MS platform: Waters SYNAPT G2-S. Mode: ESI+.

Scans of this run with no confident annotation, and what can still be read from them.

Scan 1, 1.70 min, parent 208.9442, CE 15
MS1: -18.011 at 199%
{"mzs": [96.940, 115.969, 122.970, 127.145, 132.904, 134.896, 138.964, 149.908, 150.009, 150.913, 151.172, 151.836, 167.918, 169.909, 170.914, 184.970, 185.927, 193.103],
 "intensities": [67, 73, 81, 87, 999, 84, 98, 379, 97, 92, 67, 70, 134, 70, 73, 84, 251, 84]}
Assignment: Reads as inorganic or metal-containing ion. A better scan would help confirm this. Estimated probability 0.78.

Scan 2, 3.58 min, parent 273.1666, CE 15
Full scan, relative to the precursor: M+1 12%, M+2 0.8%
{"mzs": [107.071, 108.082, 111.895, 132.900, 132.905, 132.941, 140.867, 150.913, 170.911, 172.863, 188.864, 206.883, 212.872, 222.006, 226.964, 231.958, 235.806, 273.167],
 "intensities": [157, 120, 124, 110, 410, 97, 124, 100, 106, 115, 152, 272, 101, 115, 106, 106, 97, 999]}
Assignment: Formula: undetermined. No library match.

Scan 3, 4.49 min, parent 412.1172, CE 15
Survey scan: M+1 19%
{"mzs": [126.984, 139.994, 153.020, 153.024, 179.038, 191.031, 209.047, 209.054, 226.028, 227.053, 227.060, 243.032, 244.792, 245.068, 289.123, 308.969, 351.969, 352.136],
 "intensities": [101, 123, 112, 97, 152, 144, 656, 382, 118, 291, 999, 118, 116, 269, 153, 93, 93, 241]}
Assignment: Formula candidates: C17H22N3O7S+ (score 0.12, explains 89%). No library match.

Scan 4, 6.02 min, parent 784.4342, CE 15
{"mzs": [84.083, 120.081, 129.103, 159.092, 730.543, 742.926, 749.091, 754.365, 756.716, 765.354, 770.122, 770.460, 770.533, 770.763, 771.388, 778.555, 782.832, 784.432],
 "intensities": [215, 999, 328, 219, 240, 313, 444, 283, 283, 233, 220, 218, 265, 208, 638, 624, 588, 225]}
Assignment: Formula: undetermined. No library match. The spectrum may be mixed.

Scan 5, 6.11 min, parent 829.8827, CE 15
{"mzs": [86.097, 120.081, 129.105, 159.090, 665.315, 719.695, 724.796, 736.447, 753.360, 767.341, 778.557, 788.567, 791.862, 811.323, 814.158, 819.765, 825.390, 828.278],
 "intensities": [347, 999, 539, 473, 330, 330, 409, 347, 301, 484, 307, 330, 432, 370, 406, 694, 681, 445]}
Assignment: Formula: undetermined. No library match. The spectrum may be mixed.

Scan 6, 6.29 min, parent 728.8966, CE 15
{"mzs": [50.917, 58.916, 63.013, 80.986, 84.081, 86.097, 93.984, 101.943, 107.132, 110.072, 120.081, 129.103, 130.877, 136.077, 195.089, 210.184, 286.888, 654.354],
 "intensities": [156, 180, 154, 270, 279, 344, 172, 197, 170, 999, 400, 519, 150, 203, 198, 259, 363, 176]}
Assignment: Formula: undetermined. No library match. The spectrum may be mixed.

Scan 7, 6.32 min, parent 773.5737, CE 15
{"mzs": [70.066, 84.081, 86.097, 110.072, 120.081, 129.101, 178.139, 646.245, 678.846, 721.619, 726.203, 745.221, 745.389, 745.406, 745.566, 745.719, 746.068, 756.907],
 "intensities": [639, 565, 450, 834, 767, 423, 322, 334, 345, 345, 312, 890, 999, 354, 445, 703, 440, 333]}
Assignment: Formula: undetermined. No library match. The spectrum may be mixed.

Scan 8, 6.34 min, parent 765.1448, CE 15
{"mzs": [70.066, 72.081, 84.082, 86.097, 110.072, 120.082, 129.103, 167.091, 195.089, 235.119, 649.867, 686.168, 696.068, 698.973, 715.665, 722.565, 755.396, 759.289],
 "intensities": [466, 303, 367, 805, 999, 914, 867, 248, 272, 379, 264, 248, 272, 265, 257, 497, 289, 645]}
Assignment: Formula: undetermined. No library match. The spectrum may be mixed.
